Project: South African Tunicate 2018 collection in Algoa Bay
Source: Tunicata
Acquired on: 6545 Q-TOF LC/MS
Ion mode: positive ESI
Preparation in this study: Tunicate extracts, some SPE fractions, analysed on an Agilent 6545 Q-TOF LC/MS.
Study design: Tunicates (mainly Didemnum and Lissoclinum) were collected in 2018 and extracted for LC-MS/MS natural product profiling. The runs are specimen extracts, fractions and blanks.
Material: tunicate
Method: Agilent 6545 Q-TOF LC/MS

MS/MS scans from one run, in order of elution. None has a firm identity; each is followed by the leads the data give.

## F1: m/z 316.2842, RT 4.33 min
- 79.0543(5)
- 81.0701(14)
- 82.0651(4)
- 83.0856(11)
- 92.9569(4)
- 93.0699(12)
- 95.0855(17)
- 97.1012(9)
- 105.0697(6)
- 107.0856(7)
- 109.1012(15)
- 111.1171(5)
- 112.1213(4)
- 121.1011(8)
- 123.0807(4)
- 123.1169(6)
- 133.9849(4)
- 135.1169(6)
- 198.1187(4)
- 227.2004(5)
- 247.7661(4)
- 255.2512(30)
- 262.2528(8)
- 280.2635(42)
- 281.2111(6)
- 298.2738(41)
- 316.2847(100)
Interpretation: Best ion formula, uncertain: C18H38NO3+. Estimated probability 0.70.
Assigned peaks: 79.0543 = C6H7+ | 81.0701 = C6H9+ | 82.0651 = C5H8N+ | 83.0856 = C6H11+ | 93.0699 = C7H9+ | 95.0855 = C7H11+ | 97.1012 = C7H13+ | 105.0697 = C8H9+ | 107.0856 = C8H11+ | 109.1012 = C8H13+ | 111.1171 = C8H15+ | 121.1011 = C9H13+ | 123.0807 = C8H11O+ | 123.1169 = C9H15+ | 135.1169 = C10H15+ | 227.2004 = C14H27O2+ loss of C4H11NO | 262.2528 = C18H32N+ loss of 3 H2O | 280.2635 = C18H34NO+ loss of 2 H2O | 298.2738 = C18H36NO2+ loss of H2O | 316.2847 = precursor

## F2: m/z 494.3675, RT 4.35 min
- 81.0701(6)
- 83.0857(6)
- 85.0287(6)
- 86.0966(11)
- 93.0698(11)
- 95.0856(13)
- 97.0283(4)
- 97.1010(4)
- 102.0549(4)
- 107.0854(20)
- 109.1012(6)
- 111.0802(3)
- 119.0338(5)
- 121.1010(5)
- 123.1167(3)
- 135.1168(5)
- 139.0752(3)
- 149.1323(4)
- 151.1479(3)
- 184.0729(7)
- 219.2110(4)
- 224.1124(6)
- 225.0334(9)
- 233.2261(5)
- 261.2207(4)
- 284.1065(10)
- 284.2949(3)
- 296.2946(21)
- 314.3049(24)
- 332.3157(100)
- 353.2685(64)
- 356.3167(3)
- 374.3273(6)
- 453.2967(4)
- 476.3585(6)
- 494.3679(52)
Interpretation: Losses from the precursor: C6H10O5 to 332.3157, C6H12O6 to 314.3049. Formula candidates: C25H52NO8+ (score 0.83, explains 85%). Top candidate: [M+H]+ of C25H51NO8. Assuming C25H52NO8+: fragments: 476.3585 C25H50NO7+, 374.3273 C21H44NO4+, 332.3157 C19H42NO3+, 314.3049 C19H40NO2+, 296.2946 C19H38NO+, 233.2261 C17H29+, 224.1124 C8H18NO6+, 219.2110 C16H27+, 135.1168 C10H15+, 121.1010 C9H13+, 119.0338 C4H7O4+, 109.1012 C8H13+, 107.0854 C8H11+, 102.0549 C4H8NO2+, 97.1010 C7H13+, 97.0283 C5H5O2+, 95.0856 C7H11+, 93.0698 C7H9+, 86.0966 C5H12N+, 85.0287 C4H5O2+, 83.0857 C6H11+, 81.0701 C6H9+.

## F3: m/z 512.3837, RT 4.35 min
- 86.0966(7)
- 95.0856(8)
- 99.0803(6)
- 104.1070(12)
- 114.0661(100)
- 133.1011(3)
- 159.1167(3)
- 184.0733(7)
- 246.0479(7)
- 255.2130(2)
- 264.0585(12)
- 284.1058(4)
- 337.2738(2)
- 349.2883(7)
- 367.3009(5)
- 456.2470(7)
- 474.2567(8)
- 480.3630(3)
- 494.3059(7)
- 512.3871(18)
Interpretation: Fragments with one fitting formula: 114.0661 C4H8N3O+, 104.1070 C5H14NO+, 99.0803 C6H11O+, 95.0856 C7H11+, 86.0966 C5H12N+.
